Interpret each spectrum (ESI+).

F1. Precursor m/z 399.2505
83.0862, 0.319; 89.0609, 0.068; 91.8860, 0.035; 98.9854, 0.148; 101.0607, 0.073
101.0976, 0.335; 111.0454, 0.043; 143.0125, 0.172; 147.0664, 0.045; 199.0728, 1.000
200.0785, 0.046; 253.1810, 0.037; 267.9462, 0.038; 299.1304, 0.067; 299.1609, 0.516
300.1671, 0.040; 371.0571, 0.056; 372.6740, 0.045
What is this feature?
[M+H]+ of C18H39O7P, probably Tri(butoxyethyl)phosphate, CCCCOCCOP(=O)(OCCOCCCC)OCCOCCCC. Likely class: Organic phosphoric acids and derivatives. This scan alone may not settle the call. Confidence 0.85. RT 1.3 min.
Candidates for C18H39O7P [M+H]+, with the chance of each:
Tri(butoxyethyl)phosphate, CCCCOCCOP(=O)(OCCOCCCC)OCCOCCCC 85%
not listed 15%
Fragment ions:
83.0862 C6H11+
101.0607 C5H9O2+
147.0664 C6H11O4+
199.0728 C6H16O5P+
299.1609 C12H28O6P+ (piece *OP(=O)(OCCOCCCC)OCCOCCCC)

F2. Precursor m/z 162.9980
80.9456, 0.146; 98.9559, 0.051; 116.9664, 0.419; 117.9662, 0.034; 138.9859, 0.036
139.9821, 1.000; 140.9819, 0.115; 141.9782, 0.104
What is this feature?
Reads as inorganic or metal-containing ion. Confidence 0.80. RT 1.3 min.

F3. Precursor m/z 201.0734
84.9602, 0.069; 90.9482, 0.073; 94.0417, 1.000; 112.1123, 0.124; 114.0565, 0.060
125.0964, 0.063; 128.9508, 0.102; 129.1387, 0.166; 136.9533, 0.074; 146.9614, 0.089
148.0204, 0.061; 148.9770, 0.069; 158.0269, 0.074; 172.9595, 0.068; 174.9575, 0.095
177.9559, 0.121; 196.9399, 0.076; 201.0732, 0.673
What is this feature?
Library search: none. No formula scored well. RT 1.4 min.

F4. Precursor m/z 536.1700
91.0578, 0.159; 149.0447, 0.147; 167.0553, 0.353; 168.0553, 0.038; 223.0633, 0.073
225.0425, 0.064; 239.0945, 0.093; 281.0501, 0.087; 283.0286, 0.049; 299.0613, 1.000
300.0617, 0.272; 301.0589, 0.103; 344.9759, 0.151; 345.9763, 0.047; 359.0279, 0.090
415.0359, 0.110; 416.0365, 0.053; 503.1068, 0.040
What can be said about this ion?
Reads as siloxane background ion. Confidence 0.95. RT 1.3 min.

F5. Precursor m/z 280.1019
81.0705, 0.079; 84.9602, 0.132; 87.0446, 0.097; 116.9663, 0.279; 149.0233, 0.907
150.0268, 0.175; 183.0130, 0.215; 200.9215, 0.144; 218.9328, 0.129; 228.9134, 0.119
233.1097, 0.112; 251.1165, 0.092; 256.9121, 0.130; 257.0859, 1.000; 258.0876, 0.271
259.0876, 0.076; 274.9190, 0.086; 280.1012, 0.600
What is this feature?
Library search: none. No formula scored well. Fragments with one fitting formula: 87.0446 C4H7O2+, 81.0705 C6H9+. RT 1.3 min.

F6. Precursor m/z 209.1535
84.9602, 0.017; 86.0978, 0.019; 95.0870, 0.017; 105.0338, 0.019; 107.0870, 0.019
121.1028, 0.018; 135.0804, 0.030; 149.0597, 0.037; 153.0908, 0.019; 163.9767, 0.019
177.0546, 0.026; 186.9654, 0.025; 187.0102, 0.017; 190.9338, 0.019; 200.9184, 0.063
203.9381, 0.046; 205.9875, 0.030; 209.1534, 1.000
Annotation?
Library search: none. No formula scored well. Neutral losses: C4H8 to 153.0908. RT 1.4 min.

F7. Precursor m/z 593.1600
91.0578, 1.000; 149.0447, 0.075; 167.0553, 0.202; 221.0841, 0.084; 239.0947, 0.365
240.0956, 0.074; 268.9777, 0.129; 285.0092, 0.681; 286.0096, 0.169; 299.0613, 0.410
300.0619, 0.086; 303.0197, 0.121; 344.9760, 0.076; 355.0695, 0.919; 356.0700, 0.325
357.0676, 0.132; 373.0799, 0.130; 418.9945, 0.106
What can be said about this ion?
Reads as siloxane background ion. Confidence 0.95. RT 1.3 min.

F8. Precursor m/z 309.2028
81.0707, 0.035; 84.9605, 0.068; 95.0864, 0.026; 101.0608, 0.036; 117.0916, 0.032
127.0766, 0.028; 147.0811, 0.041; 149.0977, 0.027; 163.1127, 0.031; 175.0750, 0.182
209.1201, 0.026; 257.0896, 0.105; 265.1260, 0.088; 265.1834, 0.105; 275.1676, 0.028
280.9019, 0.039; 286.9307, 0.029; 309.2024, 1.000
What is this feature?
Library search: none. No formula scored well. Fragments with one fitting formula: 117.0916 C6H13O2+, 101.0608 C5H9O2+, 95.0864 C7H11+, 81.0707 C6H9+. RT 1.3 min.

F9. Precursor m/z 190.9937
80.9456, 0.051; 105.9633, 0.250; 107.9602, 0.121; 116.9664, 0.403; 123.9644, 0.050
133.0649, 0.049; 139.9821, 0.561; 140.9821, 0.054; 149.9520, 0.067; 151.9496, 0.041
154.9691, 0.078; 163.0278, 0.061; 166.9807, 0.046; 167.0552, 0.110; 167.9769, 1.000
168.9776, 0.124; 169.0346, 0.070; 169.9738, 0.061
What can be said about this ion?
Reads as inorganic or metal-containing ion. Confidence 0.80. RT 1.4 min.

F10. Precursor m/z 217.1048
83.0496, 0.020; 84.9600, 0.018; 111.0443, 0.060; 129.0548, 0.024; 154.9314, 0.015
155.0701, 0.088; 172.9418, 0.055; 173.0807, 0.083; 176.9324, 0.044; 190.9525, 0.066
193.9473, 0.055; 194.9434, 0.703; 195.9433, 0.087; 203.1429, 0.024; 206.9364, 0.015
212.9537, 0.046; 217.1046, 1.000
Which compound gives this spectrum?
Reads as inorganic or metal-containing ion. This scan alone may not settle the call. Confidence 0.78. RT 1.3 min.

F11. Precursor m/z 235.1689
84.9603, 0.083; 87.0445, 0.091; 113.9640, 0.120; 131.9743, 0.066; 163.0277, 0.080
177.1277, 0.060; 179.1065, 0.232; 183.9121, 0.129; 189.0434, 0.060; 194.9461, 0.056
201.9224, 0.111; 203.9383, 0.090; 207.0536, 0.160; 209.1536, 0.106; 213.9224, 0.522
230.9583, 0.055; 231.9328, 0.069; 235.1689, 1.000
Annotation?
Tentative composition C15H23O2+. The call may need more than this one scan. RT 1.3 min.

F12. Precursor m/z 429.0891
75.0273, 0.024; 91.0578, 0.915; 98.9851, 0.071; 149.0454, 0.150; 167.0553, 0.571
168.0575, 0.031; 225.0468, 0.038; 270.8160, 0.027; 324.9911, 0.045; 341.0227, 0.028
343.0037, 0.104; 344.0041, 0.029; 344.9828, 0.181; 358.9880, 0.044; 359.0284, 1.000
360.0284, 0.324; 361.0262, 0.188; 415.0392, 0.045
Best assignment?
Reads as siloxane background ion. Confidence 0.95. RT 1.4 min.

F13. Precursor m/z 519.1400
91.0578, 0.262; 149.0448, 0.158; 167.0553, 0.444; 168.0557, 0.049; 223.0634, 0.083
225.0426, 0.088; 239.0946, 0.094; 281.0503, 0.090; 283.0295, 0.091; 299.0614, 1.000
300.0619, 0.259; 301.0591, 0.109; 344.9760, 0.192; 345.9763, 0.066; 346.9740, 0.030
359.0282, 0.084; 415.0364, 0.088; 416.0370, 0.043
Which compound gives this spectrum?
Reads as siloxane background ion. Confidence 0.95. RT 1.4 min.

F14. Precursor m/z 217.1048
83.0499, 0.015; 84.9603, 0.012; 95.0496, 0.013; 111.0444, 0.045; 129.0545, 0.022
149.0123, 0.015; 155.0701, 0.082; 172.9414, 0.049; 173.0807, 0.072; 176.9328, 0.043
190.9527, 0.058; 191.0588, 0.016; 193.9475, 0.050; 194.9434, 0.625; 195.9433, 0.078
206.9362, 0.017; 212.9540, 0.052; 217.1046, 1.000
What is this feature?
Reads as inorganic or metal-containing ion. This scan alone may not settle the call. Confidence 0.78. RT 1.4 min.

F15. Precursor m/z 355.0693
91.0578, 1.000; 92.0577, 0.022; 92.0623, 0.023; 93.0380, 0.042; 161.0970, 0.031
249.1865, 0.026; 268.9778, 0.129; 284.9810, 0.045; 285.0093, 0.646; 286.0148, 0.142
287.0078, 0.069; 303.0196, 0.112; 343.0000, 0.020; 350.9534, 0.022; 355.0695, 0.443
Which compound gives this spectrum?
Reads as siloxane background ion. Confidence 0.95. RT 1.4 min.

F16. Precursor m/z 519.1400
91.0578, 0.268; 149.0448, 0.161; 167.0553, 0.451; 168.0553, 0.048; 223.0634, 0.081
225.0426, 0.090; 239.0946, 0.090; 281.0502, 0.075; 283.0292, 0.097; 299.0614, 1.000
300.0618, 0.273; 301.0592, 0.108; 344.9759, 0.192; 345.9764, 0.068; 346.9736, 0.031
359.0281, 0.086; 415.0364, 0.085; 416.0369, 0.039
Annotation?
Reads as siloxane background ion. Confidence 0.95. RT 1.3 min.

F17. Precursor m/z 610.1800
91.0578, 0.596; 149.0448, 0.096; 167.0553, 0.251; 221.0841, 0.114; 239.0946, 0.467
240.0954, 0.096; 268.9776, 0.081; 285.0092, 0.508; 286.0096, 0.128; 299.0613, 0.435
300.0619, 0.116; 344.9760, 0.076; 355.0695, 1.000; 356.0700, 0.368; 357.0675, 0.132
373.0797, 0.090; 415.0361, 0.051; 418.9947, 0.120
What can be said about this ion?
Reads as siloxane background ion. Confidence 0.95. RT 1.4 min.

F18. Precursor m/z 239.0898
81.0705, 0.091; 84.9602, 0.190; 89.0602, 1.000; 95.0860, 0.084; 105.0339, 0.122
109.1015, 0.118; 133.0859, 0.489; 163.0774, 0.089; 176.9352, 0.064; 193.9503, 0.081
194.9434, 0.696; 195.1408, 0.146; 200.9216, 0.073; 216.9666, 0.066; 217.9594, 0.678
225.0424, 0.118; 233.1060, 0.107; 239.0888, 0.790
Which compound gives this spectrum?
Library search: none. No formula scored well. Fragments with one fitting formula: 109.1015 C8H13+, 95.0860 C7H11+, 89.0602 C4H9O2+, 81.0705 C6H9+. Commonly read as 89.0602 (polyethylene glycol unit), though other structures fit. RT 1.4 min.

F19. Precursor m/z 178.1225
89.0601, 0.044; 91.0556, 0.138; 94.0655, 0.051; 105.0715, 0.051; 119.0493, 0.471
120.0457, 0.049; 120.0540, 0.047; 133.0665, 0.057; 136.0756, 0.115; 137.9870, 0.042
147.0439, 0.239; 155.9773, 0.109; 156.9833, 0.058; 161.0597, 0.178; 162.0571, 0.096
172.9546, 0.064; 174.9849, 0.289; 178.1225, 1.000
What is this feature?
The ion is C11H16NO+. RT 1.4 min.

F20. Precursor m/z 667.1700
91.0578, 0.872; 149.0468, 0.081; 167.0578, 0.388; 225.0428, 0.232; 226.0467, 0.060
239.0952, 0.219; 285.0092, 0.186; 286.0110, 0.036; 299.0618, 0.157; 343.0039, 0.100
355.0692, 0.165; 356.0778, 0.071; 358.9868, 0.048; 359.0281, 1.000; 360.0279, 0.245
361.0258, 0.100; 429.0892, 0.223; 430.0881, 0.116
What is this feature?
Reads as siloxane background ion. Confidence 0.95. RT 1.4 min.

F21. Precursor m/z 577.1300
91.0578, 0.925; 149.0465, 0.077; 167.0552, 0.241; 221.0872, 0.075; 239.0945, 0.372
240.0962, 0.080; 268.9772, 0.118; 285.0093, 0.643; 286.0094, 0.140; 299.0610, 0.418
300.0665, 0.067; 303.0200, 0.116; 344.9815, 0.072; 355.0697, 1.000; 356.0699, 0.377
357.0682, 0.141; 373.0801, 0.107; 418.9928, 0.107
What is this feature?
Reads as siloxane background ion. Confidence 0.95. RT 1.3 min.

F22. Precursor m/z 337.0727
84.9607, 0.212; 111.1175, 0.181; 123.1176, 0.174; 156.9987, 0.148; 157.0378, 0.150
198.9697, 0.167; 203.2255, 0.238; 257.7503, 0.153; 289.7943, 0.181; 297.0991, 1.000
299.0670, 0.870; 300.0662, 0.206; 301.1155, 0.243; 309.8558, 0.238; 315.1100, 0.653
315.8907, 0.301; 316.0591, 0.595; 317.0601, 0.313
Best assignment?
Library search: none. No formula scored well. Fragments with one fitting formula: 123.1176 C9H15+, 111.1175 C8H15+. RT 1.4 min.

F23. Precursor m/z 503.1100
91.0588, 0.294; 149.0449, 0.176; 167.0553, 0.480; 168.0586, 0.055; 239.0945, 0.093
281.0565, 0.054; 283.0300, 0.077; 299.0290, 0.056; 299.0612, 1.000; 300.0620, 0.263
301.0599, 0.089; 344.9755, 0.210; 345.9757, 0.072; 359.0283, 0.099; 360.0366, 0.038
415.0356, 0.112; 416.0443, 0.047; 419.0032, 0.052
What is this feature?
Reads as siloxane background ion. Confidence 0.95. RT 1.4 min.

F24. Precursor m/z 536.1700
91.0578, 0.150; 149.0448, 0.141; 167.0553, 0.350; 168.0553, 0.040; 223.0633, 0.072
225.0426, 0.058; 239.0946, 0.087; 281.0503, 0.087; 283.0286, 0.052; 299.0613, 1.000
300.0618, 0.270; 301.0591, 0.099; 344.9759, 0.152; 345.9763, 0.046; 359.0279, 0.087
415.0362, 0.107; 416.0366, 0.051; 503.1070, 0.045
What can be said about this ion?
Reads as siloxane background ion. Confidence 0.95. RT 1.4 min.

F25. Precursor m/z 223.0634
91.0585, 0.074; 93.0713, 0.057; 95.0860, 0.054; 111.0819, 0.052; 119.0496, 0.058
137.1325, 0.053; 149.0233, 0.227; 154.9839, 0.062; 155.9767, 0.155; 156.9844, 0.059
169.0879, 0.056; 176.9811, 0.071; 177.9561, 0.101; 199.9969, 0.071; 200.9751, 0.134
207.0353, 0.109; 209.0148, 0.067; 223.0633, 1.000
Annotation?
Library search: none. No formula scored well. Fragments with one fitting formula: 95.0860 C7H11+. RT 1.4 min.

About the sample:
Instrument: Q Exactive
Sample metadata: run type: blank
Study: Soil from Forensics Body Decomposition Project
Accession: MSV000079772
